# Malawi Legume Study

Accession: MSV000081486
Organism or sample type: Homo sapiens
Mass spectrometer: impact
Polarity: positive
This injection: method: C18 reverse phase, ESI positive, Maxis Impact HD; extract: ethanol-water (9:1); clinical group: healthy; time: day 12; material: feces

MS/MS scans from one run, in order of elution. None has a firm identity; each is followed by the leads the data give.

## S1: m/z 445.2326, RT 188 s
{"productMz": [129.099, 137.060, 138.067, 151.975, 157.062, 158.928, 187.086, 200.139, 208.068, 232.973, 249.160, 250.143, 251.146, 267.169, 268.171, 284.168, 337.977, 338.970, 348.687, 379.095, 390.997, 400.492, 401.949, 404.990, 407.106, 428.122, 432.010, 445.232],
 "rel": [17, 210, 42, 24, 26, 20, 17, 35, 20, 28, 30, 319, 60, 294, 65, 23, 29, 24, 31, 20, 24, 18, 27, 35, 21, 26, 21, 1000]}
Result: C24H33N2O6+; most likely C24H32N2O6 as [M+H]+. No structure assigned.
Structure candidates for C24H32N2O6 [M+H]+, most likely first: JBIR-94, COc1cc(CCC(=O)NCCCCNC(=O)CCc2ccc(O)c(OC)c2)ccc1O: 40%; something else: 60%
Assigned peaks: 445.232 = precursor; 250.143 = C14H20NO3+ loss of C10H13NO3; 249.160 = C14H21N2O2+ loss of C10H12O4; 187.086 = C11H11N2O+; 157.062 = C6H9N2O3+; 137.060 = C8H9O2+

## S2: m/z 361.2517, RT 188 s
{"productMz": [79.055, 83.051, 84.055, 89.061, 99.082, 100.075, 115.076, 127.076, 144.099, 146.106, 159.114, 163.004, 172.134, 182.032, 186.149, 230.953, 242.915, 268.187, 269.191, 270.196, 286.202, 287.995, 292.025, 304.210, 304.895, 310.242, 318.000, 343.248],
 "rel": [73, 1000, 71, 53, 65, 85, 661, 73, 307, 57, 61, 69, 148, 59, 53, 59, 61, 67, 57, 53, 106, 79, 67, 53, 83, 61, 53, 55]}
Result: Low-mass fragments fit 172.134 C9H18NO2+, 99.082 C6H11O+, 89.061 C4H9O2+, 79.055 C6H7+. No formula scored well. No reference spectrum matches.

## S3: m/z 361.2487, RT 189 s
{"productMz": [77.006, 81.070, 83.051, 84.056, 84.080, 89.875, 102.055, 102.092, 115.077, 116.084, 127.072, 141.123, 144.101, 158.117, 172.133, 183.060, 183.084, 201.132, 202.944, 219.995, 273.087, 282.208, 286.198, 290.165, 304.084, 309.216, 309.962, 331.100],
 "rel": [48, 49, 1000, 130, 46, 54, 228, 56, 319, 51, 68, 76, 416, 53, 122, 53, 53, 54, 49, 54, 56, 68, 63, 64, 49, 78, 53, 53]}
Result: Low-mass fragments fit 102.092 C5H12NO+, 102.055 C4H8NO2+. No formula scored well. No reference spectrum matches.

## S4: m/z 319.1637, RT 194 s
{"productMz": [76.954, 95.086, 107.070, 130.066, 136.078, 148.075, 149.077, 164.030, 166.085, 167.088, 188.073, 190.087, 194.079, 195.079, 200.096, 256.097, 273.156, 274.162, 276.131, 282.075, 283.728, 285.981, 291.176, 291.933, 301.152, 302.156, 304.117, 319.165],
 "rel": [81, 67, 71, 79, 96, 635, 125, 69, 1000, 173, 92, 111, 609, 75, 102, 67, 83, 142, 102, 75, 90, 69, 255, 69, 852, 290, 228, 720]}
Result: Composition C17H23N2O4+; not identified further. This scan alone may not settle the call. Much of the strong signal is not assigned to this ion.

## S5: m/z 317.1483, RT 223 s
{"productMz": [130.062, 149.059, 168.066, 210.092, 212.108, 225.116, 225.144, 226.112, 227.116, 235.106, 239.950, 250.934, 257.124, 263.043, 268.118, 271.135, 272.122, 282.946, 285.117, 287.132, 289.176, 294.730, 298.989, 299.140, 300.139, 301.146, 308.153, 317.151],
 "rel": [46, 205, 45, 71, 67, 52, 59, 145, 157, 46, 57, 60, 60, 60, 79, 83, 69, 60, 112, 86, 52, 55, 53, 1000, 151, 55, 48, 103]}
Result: C17H21N2O4+; most likely C17H20N2O4 as [M+H]+. No structure assigned. This scan alone may not settle the call.
Assigned peaks: 317.151 = precursor; 299.140 = C17H19N2O3+ loss of H2O; 235.106 = C12H15N2O3+ loss of C5H6O; 227.116 = C14H15N2O+ loss of C3H6O3; 212.108 = C14H14NO+ loss of C3H7NO3; 210.092 = C14H12NO+ loss of C3H9NO3; 168.066 = C8H10NO3+ loss of C9H11NO; 149.059 = C9H9O2+ loss of C8H12N2O2

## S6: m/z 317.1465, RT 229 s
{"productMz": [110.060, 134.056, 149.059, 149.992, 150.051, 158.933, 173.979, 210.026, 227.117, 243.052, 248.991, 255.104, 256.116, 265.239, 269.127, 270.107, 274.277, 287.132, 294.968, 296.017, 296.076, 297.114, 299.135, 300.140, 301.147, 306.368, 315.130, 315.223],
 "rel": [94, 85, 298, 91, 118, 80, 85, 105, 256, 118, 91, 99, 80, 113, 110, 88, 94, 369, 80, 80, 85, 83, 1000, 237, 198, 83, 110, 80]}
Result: Losses from the precursor: H2O to 299.135. No formula scored well. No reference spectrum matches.

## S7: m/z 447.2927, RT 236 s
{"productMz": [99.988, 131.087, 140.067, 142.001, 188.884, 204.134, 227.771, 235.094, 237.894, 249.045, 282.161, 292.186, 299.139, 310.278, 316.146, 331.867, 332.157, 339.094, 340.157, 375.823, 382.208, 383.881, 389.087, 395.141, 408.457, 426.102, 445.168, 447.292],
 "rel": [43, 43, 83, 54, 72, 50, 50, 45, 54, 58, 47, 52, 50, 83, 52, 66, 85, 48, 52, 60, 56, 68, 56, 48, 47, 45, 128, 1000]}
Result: Tentative composition C21H44NaO8+. Another ion of the same compound would help confirm this.

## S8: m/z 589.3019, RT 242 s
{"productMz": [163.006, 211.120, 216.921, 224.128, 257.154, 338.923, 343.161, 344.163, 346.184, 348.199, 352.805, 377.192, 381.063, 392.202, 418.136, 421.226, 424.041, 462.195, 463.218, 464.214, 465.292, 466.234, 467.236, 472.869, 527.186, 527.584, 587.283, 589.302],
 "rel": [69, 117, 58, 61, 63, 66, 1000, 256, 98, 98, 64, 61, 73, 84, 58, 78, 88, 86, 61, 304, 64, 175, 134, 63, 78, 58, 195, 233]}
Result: Tentative composition C33H41N4O6+. Likely class: Tetrapyrroles and derivatives.
Structure candidates for C33H40N4O6 [M+H]+, most likely first: C=CC1=C(C)C(CC2=NC(=Cc3[nH]c(CC4NC(=O)C(C)=C4CC)c(C)c3CCC(=O)O)C(CCC(=O)O)=C2C)NC1=O: 43%; C=CC1=C(C)C(=O)NC1CC1=NC(=Cc2[nH]c(CC3NC(=O)C(CC)=C3C)c(C)c2CCC(=O)O)C(CCC(=O)O)=C1C: 4%; something else: 53%
Assigned peaks: 589.302 = precursor; 467.236 = C30H31N2O3+ loss of C3H10N2O3; 465.292 = C32H37N2O+ loss of CH4N2O5; 392.202 = C28H26NO+ loss of C5H15N3O5; 377.192 = C28H25O+; 348.199 = C23H26NO2+; 343.161 = C14H23N4O6+; 257.154 = C17H21O2+; 224.128 = C12H18NO3+; 211.120 = C9H15N4O2+

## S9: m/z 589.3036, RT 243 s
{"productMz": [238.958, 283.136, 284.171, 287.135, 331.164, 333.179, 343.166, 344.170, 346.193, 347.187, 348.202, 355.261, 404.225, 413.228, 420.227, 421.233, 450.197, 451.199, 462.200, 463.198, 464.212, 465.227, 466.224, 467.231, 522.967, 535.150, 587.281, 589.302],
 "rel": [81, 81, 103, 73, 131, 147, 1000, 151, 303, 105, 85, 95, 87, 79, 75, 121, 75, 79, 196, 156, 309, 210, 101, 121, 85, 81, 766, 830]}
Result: C33H41N4O6+; most likely C33H40N4O6 as [M+H]+. No structure assigned. Likely class: Tetrapyrroles and derivatives.
Structure candidates for C33H40N4O6 [M+H]+, most likely first: C=CC1=C(C)C(CC2=NC(=Cc3[nH]c(CC4NC(=O)C(C)=C4CC)c(C)c3CCC(=O)O)C(CCC(=O)O)=C2C)NC1=O: 39%; something else: 61%
Assigned peaks: 589.302 = precursor; 466.224 = C27H32NO6+ loss of C6H9N3; 465.227 = C28H33O6+ loss of C5H8N4; 463.198 = C25H27N4O5+ loss of C8H14O; 462.200 = C26H28N3O5+ loss of C7H13NO; 451.199 = C24H27N4O5+ loss of C9H14O; 421.233 = C22H33N2O6+ loss of C11H8N2; 420.227 = C25H30N3O3+ loss of C8H11NO3; 346.193 = C22H24N3O+; 343.166 = C19H23N2O4+; 287.135 = C11H19N4O5+

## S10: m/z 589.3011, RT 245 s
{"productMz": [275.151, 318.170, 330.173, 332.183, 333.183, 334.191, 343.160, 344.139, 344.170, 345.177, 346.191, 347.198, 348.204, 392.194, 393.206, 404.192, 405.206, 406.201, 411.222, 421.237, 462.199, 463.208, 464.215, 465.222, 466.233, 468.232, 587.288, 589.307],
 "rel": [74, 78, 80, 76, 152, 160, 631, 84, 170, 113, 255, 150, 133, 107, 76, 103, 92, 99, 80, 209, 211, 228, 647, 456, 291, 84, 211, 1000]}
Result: Tentative composition C33H41N4O6+. Likely class: Tetrapyrroles and derivatives.
Structure candidates for C33H40N4O6 [M+H]+, most likely first: C=CC1=C(C)C(CC2=NC(=Cc3[nH]c(CC4NC(=O)C(C)=C4CC)c(C)c3CCC(=O)O)C(CCC(=O)O)=C2C)NC1=O: 39%; something else: 61%
Assigned peaks: 589.307 = precursor; 466.233 = C26H32N3O5+ loss of C7H9NO; 464.215 = C26H30N3O5+ loss of C7H11NO; 463.208 = C28H31O6+ loss of C5H10N4; 462.199 = C26H28N3O5+ loss of C7H13NO; 411.222 = C19H31N4O6+ loss of C14H10; 406.201 = C25H28NO4+ loss of C8H13N3O2; 405.206 = C26H29O4+ loss of C7H12N4O2; 346.191 = C22H24N3O+; 345.177 = C14H25N4O6+; 344.139 = C21H18N3O2+; 343.160 = C14H23N4O6+; 334.191 = C21H24N3O+; 318.170 = C18H24NO4+; 275.151 = C14H19N4O2+

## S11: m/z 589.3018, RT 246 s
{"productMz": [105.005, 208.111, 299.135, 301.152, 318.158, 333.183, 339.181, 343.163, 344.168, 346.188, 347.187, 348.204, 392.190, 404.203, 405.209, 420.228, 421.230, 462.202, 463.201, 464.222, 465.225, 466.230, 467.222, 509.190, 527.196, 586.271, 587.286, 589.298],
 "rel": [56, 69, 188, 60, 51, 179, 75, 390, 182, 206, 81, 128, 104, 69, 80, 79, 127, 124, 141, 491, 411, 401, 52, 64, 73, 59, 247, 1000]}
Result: Tentative composition C33H41N4O6+. Likely class: Tetrapyrroles and derivatives.
Structure candidates for C33H40N4O6 [M+H]+, most likely first: C=CC1=C(C)C(CC2=NC(=Cc3[nH]c(CC4NC(=O)C(C)=C4CC)c(C)c3CCC(=O)O)C(CCC(=O)O)=C2C)NC1=O: 39%; something else: 61%
Assigned peaks: 589.298 = precursor; 465.225 = C28H33O6+ loss of C5H8N4; 464.222 = C31H30NO3+ loss of C2H11N3O3; 462.202 = C26H28N3O5+ loss of C7H13NO; 421.230 = C29H29N2O+ loss of C4H12N2O5; 420.228 = C25H30N3O3+ loss of C8H11NO3; 299.135 = C12H19N4O5+; 208.111 = C15H14N+

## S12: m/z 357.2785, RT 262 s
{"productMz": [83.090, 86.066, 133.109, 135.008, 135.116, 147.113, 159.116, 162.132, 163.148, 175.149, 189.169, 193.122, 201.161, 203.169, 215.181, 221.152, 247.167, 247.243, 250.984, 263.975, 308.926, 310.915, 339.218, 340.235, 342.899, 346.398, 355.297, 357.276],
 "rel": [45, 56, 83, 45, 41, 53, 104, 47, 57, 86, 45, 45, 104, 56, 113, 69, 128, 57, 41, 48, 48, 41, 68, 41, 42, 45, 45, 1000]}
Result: Tentative composition C24H37O2+.

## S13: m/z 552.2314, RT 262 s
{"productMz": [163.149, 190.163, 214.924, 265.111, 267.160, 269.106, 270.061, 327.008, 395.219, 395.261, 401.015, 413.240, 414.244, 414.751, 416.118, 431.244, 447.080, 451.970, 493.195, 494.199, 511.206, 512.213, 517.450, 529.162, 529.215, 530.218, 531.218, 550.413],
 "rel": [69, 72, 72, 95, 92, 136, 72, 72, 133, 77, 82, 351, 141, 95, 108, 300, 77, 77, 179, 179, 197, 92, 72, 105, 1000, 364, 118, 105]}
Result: Low-mass fragments fit 163.149 C12H19+. No formula scored well. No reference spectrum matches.

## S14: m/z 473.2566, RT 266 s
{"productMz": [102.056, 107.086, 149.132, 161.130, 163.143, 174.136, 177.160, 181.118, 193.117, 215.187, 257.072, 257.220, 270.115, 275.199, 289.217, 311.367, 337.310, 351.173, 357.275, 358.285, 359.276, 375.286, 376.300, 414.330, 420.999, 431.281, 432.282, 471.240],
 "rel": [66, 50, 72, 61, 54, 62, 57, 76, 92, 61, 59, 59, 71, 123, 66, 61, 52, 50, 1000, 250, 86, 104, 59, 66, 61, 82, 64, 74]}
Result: C24H41O7S+; most likely C24H40O7S as [M+H]+. No structure assigned. Much of the strong signal is not assigned to this ion.

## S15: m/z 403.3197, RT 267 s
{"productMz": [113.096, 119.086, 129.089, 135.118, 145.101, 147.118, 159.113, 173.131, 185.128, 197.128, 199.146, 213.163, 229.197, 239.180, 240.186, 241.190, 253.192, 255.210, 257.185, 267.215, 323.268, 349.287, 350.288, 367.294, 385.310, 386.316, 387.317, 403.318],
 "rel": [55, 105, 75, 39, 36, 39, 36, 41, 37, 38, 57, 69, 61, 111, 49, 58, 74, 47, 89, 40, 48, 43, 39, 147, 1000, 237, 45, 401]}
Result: Composition C26H43O3+; not identified further. This scan alone may not settle the call.
Assigned peaks: 403.318 = precursor; 385.310 = C26H41O2+ loss of H2O; 349.287 = C26H37+ loss of 3 H2O; 255.210 = C19H27+ loss of C7H16O3; 213.163 = C16H21+ loss of C10H22O3; 119.086 = C9H11+; 113.096 = C7H13O+
